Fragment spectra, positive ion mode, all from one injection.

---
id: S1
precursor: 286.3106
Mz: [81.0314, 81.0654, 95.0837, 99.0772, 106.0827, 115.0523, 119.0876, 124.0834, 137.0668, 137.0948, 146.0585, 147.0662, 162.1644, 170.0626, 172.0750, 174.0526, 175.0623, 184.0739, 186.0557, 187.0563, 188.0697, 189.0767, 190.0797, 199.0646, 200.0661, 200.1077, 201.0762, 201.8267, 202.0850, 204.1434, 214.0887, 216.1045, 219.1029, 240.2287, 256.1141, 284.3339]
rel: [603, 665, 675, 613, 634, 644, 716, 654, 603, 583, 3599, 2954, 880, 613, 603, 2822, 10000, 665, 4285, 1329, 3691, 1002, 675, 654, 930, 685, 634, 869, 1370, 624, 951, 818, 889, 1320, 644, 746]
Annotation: Best ion formula, uncertain: C18H40NO+. Much of the strong signal is not assigned to this ion. RT 10.3 min.

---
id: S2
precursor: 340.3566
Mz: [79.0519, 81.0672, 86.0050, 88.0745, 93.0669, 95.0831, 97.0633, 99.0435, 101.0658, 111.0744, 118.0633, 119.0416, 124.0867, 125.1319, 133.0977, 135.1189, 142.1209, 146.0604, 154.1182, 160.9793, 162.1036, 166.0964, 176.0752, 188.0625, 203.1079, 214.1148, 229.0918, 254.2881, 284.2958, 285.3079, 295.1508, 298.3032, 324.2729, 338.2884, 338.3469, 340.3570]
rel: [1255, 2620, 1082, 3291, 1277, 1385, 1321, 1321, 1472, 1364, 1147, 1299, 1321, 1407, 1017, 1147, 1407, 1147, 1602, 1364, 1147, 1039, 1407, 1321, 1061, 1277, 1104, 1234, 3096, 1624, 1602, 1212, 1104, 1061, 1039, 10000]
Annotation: Best ion formula, uncertain: C22H46NO+. A better scan would help confirm this. Much of the strong signal is not assigned to this ion. RT 10.3 min.

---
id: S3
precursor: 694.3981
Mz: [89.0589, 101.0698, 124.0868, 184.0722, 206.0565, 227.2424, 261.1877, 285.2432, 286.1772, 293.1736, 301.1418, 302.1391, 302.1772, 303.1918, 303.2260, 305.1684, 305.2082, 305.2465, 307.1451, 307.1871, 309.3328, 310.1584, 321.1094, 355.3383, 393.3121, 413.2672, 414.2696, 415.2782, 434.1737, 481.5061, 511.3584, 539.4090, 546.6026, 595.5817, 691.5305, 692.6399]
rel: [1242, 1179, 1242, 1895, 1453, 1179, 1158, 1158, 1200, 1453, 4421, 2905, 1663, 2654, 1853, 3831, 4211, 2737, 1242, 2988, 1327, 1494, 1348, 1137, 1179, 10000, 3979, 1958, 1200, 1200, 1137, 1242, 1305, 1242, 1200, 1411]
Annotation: Fragments with one fitting formula: 101.0698 C4H9N2O+, 89.0589 C4H9O2+. RT 10.0 min.

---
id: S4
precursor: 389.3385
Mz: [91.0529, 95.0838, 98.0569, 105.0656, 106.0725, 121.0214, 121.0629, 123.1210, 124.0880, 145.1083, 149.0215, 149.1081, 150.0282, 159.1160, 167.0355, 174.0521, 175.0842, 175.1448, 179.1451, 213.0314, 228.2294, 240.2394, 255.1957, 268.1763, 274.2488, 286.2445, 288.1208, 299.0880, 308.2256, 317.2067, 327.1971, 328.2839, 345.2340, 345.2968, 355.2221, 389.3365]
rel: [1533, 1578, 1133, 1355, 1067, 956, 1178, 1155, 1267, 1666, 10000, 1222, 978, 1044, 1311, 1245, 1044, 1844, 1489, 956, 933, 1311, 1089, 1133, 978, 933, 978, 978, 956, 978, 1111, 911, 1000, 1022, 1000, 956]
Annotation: Fragments with one fitting formula: 159.1160 C12H15+, 105.0656 C3H9N2O2+. RT 10.1 min.

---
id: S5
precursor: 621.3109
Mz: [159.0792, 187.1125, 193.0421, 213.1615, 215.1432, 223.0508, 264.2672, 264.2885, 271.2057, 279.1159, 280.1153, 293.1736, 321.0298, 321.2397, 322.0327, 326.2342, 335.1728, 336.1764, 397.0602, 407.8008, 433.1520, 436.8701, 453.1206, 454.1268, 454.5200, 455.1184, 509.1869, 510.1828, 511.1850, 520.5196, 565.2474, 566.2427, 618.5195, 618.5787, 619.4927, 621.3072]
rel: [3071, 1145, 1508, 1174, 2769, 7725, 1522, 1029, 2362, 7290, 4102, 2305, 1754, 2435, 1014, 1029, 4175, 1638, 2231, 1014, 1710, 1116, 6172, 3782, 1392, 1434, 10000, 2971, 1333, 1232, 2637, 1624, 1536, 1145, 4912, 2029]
ann: ["C11H11O+", "C13H15O+", null, null, "C15H19O+", "C11H12O3P+", null, null, "C19H27O+", null, null, "C17H25O4+", null, null, null, null, "C12H33O6P2+", null, "C17H19O7P2+", null, "C19H31O7P2+", null, "C21H27O7P2+", null, null, null, "C25H35O7P2+", null, null, null, "C29H43O7P2+ (C4H8 lost)", null, null, null, null, "precursor"]
Annotation: Tentatively CC(C)(C)c1ccc(OP2OCC3(CO2)COP(=O)(Oc2ccc(C(C)(C)C)cc2C(C)(C)C)OC3)c(C(C)(C)C)c1 or a related isomer (C33H50O7P2, [M+H]+). RT 9.8 min.
Candidates for C33H50O7P2 [M+H]+, with the chance of each: CC(C)(C)c1ccc(OP2OCC3(CO2)COP(=O)(Oc2ccc(C(C)(C)C)cc2C(C)(C)C)OC3)c(C(C)(C)C)c1 (0.34) | none of these (0.66)

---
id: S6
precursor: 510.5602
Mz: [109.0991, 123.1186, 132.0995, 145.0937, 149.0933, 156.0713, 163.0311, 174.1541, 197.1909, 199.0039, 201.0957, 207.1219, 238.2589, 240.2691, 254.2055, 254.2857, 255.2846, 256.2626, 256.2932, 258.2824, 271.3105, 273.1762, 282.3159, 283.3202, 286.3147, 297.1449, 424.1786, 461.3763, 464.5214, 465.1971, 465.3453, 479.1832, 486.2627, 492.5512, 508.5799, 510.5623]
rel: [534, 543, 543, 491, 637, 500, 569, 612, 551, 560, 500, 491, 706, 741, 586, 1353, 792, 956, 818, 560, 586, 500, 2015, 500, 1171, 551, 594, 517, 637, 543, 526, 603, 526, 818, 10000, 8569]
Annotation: Best ion formula, uncertain: C34H72NO+. RT 10.5 min.

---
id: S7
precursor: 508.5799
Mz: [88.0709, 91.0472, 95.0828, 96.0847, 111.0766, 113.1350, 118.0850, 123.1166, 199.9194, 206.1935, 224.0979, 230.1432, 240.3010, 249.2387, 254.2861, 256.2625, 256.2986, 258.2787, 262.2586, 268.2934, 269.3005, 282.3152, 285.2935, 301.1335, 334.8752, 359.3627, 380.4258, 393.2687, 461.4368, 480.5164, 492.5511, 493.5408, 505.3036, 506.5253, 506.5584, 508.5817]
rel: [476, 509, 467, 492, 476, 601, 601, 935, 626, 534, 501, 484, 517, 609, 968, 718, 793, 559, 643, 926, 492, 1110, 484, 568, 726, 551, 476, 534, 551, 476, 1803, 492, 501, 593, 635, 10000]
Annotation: Best ion formula, uncertain: C35H74N+. A better scan would help confirm this. RT 10.5 min.

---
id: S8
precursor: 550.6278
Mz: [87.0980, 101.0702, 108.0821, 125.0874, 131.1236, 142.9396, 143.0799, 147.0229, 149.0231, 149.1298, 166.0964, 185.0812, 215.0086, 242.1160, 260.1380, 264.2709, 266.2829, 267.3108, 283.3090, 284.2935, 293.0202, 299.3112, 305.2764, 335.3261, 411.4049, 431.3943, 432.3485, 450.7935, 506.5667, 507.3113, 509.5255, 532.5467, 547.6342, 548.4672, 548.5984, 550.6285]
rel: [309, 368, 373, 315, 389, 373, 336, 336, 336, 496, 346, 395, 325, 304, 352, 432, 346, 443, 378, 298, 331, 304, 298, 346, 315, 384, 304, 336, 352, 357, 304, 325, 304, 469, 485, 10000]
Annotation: Best ion formula, uncertain: C38H80N+. A better scan would help confirm this. RT 10.6 min.

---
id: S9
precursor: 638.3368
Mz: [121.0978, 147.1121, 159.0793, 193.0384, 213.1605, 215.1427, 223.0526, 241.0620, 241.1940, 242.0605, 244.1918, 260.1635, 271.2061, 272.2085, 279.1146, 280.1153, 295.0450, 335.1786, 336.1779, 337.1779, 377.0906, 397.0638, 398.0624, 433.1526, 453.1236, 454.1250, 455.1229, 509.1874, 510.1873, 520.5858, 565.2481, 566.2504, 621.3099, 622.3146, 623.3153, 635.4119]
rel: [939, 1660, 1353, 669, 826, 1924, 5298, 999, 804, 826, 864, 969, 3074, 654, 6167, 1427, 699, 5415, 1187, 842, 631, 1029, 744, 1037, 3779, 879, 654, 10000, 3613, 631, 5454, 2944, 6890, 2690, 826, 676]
ann: [null, null, "C11H11O+", "C3H15O5P2+", null, "C15H19O+", null, "C11H14O4P+", "C18H25+", null, "C13H26NO3+", "C16H22NO2+", "C19H27O+", null, null, null, null, null, null, null, "C15H23O7P2+", null, null, "C19H31O7P2+", "C21H27O7P2+", null, null, "C25H35O7P2+", null, null, "C29H43O7P2+ (C4H11N lost)", null, "C33H51O7P2+ (NH3 lost)", null, null, null]
Annotation: [M+NH4]+ of C33H50O7P2; best candidate, uncertain: CC(C)(C)c1ccc(OP2OCC3(CO2)COP(=O)(Oc2ccc(C(C)(C)C)cc2C(C)(C)C)OC3)c(C(C)(C)C)c1. RT 9.8 min.
Candidates for C33H50O7P2 [M+NH4]+, with the chance of each: CC(C)(C)c1ccc(OP2OCC3(CO2)COP(=O)(Oc2ccc(C(C)(C)C)cc2C(C)(C)C)OC3)c(C(C)(C)C)c1 (0.52) | none of these (0.48)

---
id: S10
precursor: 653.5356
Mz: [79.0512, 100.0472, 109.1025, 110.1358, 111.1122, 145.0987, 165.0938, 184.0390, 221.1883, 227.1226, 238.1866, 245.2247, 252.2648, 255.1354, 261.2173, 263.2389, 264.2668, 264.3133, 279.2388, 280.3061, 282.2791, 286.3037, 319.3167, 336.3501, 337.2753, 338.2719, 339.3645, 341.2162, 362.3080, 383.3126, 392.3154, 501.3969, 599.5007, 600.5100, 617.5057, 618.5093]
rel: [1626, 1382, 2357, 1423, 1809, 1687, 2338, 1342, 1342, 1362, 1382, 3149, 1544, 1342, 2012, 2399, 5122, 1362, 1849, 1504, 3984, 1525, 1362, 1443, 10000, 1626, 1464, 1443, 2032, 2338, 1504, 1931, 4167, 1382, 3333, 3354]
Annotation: Best ion formula, uncertain: C39H73O7+. A better scan would help confirm this. Much of the strong signal is not assigned to this ion. RT 9.8 min.

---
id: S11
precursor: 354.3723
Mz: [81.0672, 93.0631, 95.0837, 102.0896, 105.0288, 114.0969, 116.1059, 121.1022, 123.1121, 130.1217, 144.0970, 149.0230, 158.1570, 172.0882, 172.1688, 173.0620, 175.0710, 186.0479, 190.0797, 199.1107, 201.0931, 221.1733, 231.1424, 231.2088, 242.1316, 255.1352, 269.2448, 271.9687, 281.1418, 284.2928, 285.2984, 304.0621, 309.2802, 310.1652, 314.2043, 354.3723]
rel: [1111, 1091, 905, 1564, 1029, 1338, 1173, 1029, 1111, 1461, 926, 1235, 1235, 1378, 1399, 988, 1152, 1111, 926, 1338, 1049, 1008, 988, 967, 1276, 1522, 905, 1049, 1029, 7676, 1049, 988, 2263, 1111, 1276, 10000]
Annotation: Best ion formula, uncertain: C23H48NO+. RT 10.4 min.

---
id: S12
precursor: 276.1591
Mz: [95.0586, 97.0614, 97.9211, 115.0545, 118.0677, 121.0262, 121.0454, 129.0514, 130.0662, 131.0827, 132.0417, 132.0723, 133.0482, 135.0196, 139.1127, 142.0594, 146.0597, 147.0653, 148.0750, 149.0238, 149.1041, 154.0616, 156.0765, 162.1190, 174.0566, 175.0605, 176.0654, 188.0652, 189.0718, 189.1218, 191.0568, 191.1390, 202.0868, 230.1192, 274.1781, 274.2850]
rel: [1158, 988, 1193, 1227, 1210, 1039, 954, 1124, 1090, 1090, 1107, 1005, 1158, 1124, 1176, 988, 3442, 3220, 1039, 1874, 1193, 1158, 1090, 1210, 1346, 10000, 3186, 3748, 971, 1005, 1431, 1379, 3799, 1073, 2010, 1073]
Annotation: C16H22NO3+; most likely C16H21NO3 as [M+H]+. No structure assigned. Much of the strong signal is not assigned to this ion. RT 9.8 min.

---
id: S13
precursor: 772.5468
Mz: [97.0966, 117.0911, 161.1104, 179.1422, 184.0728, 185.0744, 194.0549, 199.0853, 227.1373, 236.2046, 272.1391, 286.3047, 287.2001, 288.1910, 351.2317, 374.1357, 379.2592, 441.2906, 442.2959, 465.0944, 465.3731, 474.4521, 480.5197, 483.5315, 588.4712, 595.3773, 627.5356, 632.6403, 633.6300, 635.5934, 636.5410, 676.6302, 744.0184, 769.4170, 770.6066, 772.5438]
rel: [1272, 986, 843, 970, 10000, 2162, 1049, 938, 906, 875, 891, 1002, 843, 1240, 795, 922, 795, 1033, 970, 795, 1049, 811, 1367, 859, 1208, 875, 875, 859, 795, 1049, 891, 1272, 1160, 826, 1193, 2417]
ann: [null, "C6H13O2+", null, "C12H19O+", null, null, null, null, null, null, "C13H23NO3P+", null, "C19H27O2+", null, "C24H31O2+", null, "C19H40O5P+", null, null, null, null, "C28H60NO4+", null, null, "C33H67NO5P+", null, "C41H71O4+", null, null, "C41H79O4+", null, null, null, null, null, "precursor"]
Annotation: A weak lead: PC 34:3;O, C42H78NO9P, [M+H]+. RT 10.5 min.

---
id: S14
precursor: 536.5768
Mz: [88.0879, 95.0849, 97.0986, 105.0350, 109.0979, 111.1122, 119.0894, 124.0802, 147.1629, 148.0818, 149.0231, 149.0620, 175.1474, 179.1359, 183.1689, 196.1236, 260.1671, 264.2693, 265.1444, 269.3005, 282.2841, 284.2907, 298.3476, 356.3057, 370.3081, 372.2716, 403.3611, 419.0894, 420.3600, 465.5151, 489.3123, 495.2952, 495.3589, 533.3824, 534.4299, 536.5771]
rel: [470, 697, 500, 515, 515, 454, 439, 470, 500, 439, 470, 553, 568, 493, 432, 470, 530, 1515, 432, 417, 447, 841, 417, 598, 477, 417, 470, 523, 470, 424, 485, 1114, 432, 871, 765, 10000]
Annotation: Best ion formula, uncertain: C36H74NO+. A better scan would help confirm this. RT 9.9 min.

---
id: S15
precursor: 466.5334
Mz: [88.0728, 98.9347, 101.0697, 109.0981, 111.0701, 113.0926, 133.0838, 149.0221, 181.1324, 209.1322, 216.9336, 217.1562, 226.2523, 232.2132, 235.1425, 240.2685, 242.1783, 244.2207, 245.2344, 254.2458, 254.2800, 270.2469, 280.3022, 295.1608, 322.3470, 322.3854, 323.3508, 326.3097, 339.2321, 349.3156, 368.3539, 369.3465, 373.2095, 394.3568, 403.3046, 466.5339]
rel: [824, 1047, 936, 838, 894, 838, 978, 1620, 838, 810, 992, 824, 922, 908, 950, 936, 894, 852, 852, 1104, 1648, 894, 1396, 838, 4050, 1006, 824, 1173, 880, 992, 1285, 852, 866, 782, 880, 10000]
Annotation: Best ion formula, uncertain: C32H68N+. A better scan would help confirm this. Much of the strong signal is not assigned to this ion. RT 10.5 min.

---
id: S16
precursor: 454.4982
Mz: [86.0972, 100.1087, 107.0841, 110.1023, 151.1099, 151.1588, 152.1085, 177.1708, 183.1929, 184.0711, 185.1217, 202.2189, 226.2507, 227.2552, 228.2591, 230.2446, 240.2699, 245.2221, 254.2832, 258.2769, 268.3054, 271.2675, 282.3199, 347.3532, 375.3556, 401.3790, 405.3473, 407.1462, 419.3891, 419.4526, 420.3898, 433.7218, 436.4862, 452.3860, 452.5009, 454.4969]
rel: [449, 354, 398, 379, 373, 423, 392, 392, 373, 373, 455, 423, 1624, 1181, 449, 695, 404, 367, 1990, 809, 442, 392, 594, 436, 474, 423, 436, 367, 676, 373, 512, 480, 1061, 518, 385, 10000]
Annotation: Best ion formula, uncertain: C30H64NO+. RT 10.5 min.

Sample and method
Study organism: Pseudomonas aeruginosa group
Mass spectrometer: maXis
This injection: material: sputum culture in artificial CF medium; setting: pH 5; health: cystic fibrosis
Study: WinCF pH Experiments
Tags: cystic fibrosis
MassIVE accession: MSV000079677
